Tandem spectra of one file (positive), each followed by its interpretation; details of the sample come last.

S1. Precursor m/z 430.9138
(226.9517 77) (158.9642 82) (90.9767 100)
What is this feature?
Probably not a sample metabolite as such: salt cluster ion, C6H6O12Na7+. RT 760 s.

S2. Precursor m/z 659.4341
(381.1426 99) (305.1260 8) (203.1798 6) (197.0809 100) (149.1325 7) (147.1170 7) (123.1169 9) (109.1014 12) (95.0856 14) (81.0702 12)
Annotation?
Small ions: 149.1325 C11H17+, 147.1170 C11H15+, 123.1169 C9H15+, 109.1014 C8H13+, 95.0856 C7H11+, 81.0702 C6H9+. RT 761 s.

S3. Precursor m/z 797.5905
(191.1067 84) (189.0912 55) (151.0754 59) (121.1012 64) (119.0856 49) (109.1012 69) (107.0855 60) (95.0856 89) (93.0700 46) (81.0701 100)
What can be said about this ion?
Small ions: 119.0856 C9H11+, 109.1012 C8H13+, 107.0855 C8H11+, 95.0856 C7H11+, 93.0700 C7H9+, 81.0701 C6H9+. RT 762 s.

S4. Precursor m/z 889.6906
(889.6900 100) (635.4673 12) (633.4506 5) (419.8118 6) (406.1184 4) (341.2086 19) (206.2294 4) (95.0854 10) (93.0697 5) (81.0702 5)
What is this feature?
Small ions: 95.0854 C7H11+, 93.0697 C7H9+, 81.0702 C6H9+. RT 764 s.

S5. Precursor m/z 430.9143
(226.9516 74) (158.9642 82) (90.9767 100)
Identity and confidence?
Probably not a sample metabolite as such: salt cluster ion, C6H6O12Na7+. RT 765 s.

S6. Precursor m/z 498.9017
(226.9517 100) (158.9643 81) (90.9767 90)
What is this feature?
Probably not a sample metabolite as such: salt cluster ion, C7H3O10F6Na6+. RT 767 s.

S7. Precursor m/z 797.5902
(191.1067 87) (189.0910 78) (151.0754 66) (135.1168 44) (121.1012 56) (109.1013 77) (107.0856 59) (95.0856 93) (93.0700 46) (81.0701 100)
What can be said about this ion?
Small ions: 135.1168 C10H15+, 109.1013 C8H13+, 107.0856 C8H11+, 95.0856 C7H11+, 93.0700 C7H9+, 81.0701 C6H9+. RT 768 s.

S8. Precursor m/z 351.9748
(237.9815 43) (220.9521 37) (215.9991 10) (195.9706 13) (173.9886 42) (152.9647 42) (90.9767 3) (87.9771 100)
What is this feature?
Reads as inorganic or metal-containing ion. RT 770 s.

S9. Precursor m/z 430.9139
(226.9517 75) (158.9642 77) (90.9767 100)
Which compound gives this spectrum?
Probably not a sample metabolite as such: salt cluster ion, C6H6O12Na7+. RT 770 s.

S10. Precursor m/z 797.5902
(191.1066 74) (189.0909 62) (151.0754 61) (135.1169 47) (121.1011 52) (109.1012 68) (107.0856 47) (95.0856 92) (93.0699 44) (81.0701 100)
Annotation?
Small ions: 135.1169 C10H15+, 109.1012 C8H13+, 107.0856 C8H11+, 95.0856 C7H11+, 93.0699 C7H9+, 81.0701 C6H9+. RT 773 s.

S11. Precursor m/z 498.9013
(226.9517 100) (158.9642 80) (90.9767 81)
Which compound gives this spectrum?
Probably not a sample metabolite as such: salt cluster ion, C7H3O10F6Na6+. RT 773 s.

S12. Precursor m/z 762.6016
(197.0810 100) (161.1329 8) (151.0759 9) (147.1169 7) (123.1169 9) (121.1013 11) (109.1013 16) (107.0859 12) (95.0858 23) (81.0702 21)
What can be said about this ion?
C49H80NO5+; most likely C49H76O5 as [M+NH4]+. No structure assigned. Class: Prenol lipids. RT 775 s.
Assigned peaks: 197.0810 = C10H13O4+ | 161.1329 = C12H17+ | 151.0759 = C9H11O2+ | 147.1169 = C11H15+ | 123.1169 = C9H15+ | 109.1013 = C8H13+ | 107.0859 = C8H11+ | 95.0858 = C7H11+ | 81.0702 = C6H9+

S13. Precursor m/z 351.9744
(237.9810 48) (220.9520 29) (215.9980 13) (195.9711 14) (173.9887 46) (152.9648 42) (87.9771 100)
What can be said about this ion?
Reads as inorganic or metal-containing ion. RT 776 s.

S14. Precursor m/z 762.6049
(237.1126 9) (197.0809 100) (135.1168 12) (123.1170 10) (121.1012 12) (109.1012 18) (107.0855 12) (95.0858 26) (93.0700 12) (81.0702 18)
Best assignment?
C49H80NO5+; most likely C49H76O5 as [M+NH4]+. No structure assigned. Class: Prenol lipids. RT 777 s.
Assigned peaks: 237.1126 = C13H17O4+ | 197.0809 = C10H13O4+ | 135.1168 = C10H15+ | 123.1170 = C9H15+ | 109.1012 = C8H13+ | 107.0855 = C8H11+ | 95.0858 = C7H11+ | 93.0700 = C7H9+ | 81.0702 = C6H9+

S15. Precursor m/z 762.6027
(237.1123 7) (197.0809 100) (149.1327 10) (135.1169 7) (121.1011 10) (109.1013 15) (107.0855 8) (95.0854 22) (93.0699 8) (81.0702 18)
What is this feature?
C49H80NO5+; most likely C49H76O5 as [M+NH4]+. No structure assigned. Class: Prenol lipids. RT 778 s.
Assigned peaks: 237.1123 = C13H17O4+ | 197.0809 = C10H13O4+ | 149.1327 = C11H17+ | 135.1169 = C10H15+ | 109.1013 = C8H13+ | 107.0855 = C8H11+ | 95.0854 = C7H11+ | 93.0699 = C7H9+ | 81.0702 = C6H9+

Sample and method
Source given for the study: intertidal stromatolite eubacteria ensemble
Mass spectrometer: Q Exactive
Preparation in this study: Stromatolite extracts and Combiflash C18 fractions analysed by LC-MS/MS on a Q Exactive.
Setting: intertidal pool
Title: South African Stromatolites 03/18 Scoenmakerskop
